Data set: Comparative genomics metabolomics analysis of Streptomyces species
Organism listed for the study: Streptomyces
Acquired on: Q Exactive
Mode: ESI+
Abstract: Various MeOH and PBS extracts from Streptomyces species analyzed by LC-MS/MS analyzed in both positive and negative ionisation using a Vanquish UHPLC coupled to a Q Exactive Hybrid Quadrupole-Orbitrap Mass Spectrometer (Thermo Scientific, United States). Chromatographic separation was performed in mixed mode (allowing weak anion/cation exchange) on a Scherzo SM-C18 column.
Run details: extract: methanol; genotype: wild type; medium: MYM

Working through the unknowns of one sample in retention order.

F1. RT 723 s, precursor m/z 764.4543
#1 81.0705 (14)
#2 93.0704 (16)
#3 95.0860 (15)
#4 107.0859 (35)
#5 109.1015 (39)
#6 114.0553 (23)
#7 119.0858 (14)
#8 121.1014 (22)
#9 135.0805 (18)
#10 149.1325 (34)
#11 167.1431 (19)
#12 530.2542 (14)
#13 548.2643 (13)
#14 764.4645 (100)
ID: By mass alone: 167.1431 C11H19O+, 149.1325 C11H17+, 135.0805 C9H11O+, 121.1014 C9H13+, 114.0553 C5H8NO2+, 109.1015 C8H13+, 107.0859 C8H11+, 93.0704 C7H9+.

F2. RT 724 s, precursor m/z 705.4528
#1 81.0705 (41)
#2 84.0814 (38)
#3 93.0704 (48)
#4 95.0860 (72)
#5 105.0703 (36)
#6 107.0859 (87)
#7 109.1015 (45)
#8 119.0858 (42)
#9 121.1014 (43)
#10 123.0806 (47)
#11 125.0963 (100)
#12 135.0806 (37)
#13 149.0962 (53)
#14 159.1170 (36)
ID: Candidate ion formulas, none certain: C35H65N2O12+ (score 0.38, explains 100%). By mass alone: 149.0962 C10H13O+, 125.0963 C8H13O+, 123.0806 C8H11O+, 121.1014 C9H13+, 109.1015 C8H13+, 107.0859 C8H11+, 95.0860 C7H11+, 93.0704 C7H9+.

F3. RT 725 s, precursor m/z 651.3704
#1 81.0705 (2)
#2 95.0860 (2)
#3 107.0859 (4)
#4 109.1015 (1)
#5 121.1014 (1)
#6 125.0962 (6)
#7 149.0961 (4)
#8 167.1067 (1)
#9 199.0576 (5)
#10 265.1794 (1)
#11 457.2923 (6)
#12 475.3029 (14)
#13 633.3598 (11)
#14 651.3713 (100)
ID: Losses from the precursor: H2O to 633.3598. By mass alone: 149.0961 C10H13O+, 125.0962 C8H13O+, 121.1014 C9H13+, 109.1015 C8H13+, 107.0859 C8H11+, 95.0860 C7H11+, 81.0705 C6H9+.

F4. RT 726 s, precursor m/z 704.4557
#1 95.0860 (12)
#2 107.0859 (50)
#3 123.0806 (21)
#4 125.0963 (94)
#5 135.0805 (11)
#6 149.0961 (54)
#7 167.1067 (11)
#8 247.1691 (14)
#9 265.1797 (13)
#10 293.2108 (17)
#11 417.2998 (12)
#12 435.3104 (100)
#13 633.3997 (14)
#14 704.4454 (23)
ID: Candidate ion formulas, none certain: C36H66NO12+ (score 0.21, explains 96%). By mass alone: 149.0961 C10H13O+, 135.0805 C9H11O+, 125.0963 C8H13O+, 123.0806 C8H11O+, 107.0859 C8H11+, 95.0860 C7H11+.

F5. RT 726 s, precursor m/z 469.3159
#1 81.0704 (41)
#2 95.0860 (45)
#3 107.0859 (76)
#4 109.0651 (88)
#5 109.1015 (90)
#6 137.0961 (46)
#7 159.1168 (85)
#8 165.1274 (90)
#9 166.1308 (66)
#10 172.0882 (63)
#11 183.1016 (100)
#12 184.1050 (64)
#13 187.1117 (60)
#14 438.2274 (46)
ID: Candidate ion formulas, none certain: C26H45O7+ (score 0.59, explains 73%). If right, neutral C26H44O7, [M+H]+. By mass alone: 165.1274 C11H17O+, 159.1168 C12H15+, 137.0961 C9H13O+, 109.1015 C8H13+, 109.0651 C7H9O+, 107.0859 C8H11+, 95.0860 C7H11+, 81.0704 C6H9+.

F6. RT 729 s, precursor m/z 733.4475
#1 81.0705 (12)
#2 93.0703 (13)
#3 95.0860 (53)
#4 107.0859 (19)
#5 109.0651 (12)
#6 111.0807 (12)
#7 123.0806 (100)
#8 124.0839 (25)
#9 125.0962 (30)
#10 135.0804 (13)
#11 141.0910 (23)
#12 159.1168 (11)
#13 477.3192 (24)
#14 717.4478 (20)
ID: Candidate ion formulas, none certain: C36H65N2O13+ (score 0.21, explains 89%); C48H61O6+ (score 0.11, explains 83%). By mass alone: 141.0910 C8H13O2+, 135.0804 C9H11O+, 125.0962 C8H13O+, 123.0806 C8H11O+, 107.0859 C8H11+, 95.0860 C7H11+, 93.0703 C7H9+, 81.0705 C6H9+.

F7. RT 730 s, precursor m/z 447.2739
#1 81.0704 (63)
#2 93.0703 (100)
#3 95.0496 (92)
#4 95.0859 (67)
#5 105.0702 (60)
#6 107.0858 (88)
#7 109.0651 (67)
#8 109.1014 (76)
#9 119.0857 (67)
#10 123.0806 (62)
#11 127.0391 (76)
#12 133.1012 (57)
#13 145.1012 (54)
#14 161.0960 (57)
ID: Ion formula probably C26H39O6+.

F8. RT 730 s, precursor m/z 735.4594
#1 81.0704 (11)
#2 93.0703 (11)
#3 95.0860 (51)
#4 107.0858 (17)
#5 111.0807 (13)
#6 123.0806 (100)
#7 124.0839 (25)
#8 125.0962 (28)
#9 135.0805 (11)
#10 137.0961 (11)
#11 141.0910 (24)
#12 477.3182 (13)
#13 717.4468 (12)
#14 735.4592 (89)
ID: Candidate ion formulas, none certain: C43H63N2O8+ (score 0.09, explains 90%). By mass alone: 141.0910 C8H13O2+, 135.0805 C9H11O+, 125.0962 C8H13O+, 123.0806 C8H11O+, 111.0807 C7H11O+, 107.0858 C8H11+, 95.0860 C7H11+, 81.0704 C6H9+.

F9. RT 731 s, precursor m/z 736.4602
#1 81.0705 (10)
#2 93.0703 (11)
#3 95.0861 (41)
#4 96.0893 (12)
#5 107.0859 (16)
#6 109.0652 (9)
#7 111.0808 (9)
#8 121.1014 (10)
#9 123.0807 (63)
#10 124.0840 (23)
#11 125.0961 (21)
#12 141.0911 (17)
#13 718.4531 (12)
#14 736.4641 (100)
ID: Ion formula probably C40H66NO11+.

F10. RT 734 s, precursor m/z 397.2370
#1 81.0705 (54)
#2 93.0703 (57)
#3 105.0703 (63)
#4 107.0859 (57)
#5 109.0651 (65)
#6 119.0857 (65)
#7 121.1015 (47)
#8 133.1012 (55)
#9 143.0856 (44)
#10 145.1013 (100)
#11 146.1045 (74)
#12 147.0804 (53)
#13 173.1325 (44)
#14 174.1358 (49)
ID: Ion formula probably C25H33O4+.
Chance of each structure for C25H32O4 [M+H]+: 0.13 CC(C=CC=C(C)CCCc1ccoc1)=CCCC(C)C=C1OC(=O)C(C)=C1O | 0.09 CC(=CC1C=C(C)C2CCC(C)C2C12OC(O)=C(C)C2=O)CCCc1ccoc1 | 0.04 CC(=CC=CC1(C)CCCc2ccoc21)CCCC(C)C=C1OC(=O)C(C)=C1O | 0.74 none of these

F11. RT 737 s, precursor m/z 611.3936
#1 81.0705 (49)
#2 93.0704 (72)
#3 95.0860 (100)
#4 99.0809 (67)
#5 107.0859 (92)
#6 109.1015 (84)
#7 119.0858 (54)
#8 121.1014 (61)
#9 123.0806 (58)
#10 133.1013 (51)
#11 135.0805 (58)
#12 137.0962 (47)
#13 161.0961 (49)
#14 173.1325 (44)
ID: Candidate ion formulas, none certain: C37H55O7+ (score 0.81, explains 100%). If right, neutral C37H54O7, [M+H]+. By mass alone: 135.0805 C9H11O+, 123.0806 C8H11O+, 121.1014 C9H13+, 109.1015 C8H13+, 107.0859 C8H11+, 99.0809 C6H11O+, 95.0860 C7H11+, 93.0704 C7H9+.

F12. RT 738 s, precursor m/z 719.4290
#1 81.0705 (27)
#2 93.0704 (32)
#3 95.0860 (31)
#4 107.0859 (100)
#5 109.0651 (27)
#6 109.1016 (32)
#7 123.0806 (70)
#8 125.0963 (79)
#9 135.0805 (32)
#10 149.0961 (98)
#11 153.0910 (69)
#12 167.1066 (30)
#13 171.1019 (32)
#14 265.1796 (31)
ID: By mass alone: 171.1019 C9H15O3+, 149.0961 C10H13O+, 135.0805 C9H11O+, 125.0963 C8H13O+, 123.0806 C8H11O+, 109.1016 C8H13+, 107.0859 C8H11+, 93.0704 C7H9+.

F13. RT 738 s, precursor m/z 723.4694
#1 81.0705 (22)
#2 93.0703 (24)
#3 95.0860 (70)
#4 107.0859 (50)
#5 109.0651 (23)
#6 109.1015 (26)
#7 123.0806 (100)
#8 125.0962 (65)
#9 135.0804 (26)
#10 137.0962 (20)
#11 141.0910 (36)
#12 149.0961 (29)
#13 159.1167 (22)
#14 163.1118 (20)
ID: Ion formula probably C40H67O11+.

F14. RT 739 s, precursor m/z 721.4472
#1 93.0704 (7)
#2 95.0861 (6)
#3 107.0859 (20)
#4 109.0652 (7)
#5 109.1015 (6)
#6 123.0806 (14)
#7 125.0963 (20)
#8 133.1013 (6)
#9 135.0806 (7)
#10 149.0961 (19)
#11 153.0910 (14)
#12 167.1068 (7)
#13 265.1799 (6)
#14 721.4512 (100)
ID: Candidate ion formulas, none certain: C47H61O6+ (score 0.14, explains 96%). By mass alone: 149.0961 C10H13O+, 135.0806 C9H11O+, 133.1013 C10H13+, 125.0963 C8H13O+, 123.0806 C8H11O+, 109.0652 C7H9O+, 107.0859 C8H11+, 93.0704 C7H9+.

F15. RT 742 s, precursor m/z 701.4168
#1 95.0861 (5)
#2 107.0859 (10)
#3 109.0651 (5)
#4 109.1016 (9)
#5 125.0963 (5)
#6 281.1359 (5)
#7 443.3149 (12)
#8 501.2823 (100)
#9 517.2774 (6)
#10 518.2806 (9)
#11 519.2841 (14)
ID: By mass alone: 125.0963 C8H13O+, 109.1016 C8H13+, 107.0859 C8H11+.

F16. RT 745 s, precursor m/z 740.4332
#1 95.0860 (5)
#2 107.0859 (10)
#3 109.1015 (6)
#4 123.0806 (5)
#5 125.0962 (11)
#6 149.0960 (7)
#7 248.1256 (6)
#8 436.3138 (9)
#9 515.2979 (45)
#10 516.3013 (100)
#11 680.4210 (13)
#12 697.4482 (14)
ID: Ion formula probably C40H63NNaO10+.

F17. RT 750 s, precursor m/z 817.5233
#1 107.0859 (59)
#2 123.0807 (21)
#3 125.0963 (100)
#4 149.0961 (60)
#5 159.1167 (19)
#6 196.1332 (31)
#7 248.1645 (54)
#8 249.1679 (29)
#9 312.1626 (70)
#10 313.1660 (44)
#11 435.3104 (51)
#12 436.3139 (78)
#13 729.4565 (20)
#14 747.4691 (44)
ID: By mass alone: 159.1167 C12H15+, 149.0961 C10H13O+, 125.0963 C8H13O+, 123.0807 C8H11O+, 107.0859 C8H11+.

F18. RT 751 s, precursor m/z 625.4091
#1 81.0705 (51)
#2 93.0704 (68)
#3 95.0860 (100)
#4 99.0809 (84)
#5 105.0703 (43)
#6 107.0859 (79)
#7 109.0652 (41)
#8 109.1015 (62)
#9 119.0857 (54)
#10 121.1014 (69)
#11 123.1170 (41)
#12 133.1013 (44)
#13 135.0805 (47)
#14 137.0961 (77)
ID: Candidate ion formulas, none certain: C38H57O7+ (score 0.76, explains 100%). If right, neutral C38H56O7, [M+H]+. By mass alone: 137.0961 C9H13O+, 121.1014 C9H13+, 119.0857 C9H11+, 109.1015 C8H13+, 107.0859 C8H11+, 99.0809 C6H11O+, 95.0860 C7H11+, 93.0704 C7H9+.

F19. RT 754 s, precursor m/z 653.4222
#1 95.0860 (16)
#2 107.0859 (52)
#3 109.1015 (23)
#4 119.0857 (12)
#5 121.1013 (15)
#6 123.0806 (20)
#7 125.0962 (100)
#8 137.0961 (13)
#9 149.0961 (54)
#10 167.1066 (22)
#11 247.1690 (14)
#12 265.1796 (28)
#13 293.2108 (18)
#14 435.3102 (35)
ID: By mass alone: 149.0961 C10H13O+, 137.0961 C9H13O+, 125.0962 C8H13O+, 123.0806 C8H11O+, 121.1013 C9H13+, 109.1015 C8H13+, 107.0859 C8H11+, 95.0860 C7H11+.

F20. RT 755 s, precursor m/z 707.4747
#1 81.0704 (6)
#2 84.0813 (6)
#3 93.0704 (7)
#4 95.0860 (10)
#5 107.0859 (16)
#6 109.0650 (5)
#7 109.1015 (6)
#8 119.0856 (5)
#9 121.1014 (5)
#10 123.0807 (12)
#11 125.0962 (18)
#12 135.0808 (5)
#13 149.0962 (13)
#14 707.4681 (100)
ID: Candidate ion formulas, none certain: C39H68N2O7P+ (score 0.09, explains 100%). By mass alone: 149.0962 C10H13O+, 125.0962 C8H13O+, 123.0807 C8H11O+, 109.1015 C8H13+, 107.0859 C8H11+, 95.0860 C7H11+, 93.0704 C7H9+, 84.0813 C5H10N+. Commonly read as 84.0813 (lysine or pipecolate immonium), though other structures fit.

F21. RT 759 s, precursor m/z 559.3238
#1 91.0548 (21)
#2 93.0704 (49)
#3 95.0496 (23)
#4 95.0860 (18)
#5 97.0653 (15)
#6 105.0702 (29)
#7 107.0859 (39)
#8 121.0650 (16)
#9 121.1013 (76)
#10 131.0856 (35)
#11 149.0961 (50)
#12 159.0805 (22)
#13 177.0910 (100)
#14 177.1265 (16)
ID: Candidate ion formulas, none certain: C25H52O11P+ (score 0.36, explains 96%); C30H48NaO8+ (score 0.19, explains 96%). By mass alone: 149.0961 C10H13O+, 131.0856 C10H11+, 121.1013 C9H13+, 107.0859 C8H11+, 105.0702 C8H9+, 95.0496 C6H7O+, 93.0704 C7H9+, 91.0548 C7H7+. Commonly read as 91.0548 (benzyl or tropylium), though other structures fit.

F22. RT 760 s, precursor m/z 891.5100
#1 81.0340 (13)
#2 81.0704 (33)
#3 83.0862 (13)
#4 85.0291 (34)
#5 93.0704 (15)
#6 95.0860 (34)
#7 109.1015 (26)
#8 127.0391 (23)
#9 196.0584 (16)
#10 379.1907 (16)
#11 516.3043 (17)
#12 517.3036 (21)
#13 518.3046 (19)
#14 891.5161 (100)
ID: By mass alone: 127.0391 C6H7O3+, 109.1015 C8H13+, 95.0860 C7H11+, 93.0704 C7H9+, 85.0291 C4H5O2+, 83.0862 C6H11+, 81.0704 C6H9+, 81.0340 C5H5O+.

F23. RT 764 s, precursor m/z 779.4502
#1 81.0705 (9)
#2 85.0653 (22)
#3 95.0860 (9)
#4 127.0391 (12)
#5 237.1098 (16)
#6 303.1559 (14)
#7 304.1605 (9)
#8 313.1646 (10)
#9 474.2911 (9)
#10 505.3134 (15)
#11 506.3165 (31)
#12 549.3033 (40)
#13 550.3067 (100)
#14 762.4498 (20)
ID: By mass alone: 127.0391 C6H7O3+, 95.0860 C7H11+, 85.0653 C5H9O+, 81.0705 C6H9+.

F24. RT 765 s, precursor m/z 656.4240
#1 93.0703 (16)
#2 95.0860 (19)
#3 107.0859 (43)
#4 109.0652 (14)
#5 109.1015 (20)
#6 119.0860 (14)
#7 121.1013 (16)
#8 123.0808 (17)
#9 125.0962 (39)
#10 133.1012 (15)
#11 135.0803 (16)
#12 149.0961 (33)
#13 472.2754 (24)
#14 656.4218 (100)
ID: By mass alone: 149.0961 C10H13O+, 135.0803 C9H11O+, 125.0962 C8H13O+, 123.0808 C8H11O+, 109.1015 C8H13+, 107.0859 C8H11+, 95.0860 C7H11+, 93.0703 C7H9+.

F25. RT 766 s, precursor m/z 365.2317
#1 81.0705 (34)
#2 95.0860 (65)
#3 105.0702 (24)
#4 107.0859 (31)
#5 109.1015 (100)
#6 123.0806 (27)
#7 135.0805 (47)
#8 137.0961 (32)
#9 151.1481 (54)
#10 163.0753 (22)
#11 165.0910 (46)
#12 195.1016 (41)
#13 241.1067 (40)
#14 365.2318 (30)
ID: C21H33O5+; most likely C21H32O5 as [M+H]+. No structure assigned.

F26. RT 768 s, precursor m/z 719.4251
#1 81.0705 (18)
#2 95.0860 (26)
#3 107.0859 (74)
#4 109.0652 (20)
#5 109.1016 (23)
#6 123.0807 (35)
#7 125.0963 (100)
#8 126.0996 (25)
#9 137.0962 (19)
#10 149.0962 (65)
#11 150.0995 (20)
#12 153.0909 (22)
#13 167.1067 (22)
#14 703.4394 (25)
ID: By mass alone: 149.0962 C10H13O+, 137.0962 C9H13O+, 125.0963 C8H13O+, 123.0807 C8H11O+, 109.1016 C8H13+, 109.0652 C7H9O+, 107.0859 C8H11+, 95.0860 C7H11+.

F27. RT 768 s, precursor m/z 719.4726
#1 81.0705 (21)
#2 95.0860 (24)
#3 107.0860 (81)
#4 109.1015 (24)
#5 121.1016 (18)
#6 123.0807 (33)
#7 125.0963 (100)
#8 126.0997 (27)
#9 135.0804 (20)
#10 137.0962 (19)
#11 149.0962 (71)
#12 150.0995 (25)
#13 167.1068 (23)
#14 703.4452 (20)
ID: Ion formula probably C41H67O10+. This ion alone may not settle the call.

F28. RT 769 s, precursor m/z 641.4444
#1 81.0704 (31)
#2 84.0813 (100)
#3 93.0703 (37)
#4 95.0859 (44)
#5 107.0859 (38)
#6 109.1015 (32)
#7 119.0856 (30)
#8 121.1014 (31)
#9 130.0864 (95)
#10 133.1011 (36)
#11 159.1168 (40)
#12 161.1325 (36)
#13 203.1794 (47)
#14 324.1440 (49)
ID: By mass alone: 161.1325 C12H17+, 159.1168 C12H15+, 133.1011 C10H13+, 130.0864 C6H12NO2+, 107.0859 C8H11+, 95.0859 C7H11+, 93.0703 C7H9+, 84.0813 C5H10N+. Commonly read as 84.0813 (lysine or pipecolate immonium), though other structures fit.

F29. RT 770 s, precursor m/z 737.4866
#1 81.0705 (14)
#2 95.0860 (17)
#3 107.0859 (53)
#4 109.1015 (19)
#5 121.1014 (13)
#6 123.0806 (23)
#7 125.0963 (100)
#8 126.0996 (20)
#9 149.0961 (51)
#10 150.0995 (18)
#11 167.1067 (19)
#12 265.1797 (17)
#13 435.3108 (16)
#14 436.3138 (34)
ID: Candidate ion formulas, none certain: C40H70N2O8P+ (score 0.20, explains 87%). By mass alone: 149.0961 C10H13O+, 125.0963 C8H13O+, 123.0806 C8H11O+, 121.1014 C9H13+, 109.1015 C8H13+, 107.0859 C8H11+, 95.0860 C7H11+, 81.0705 C6H9+.
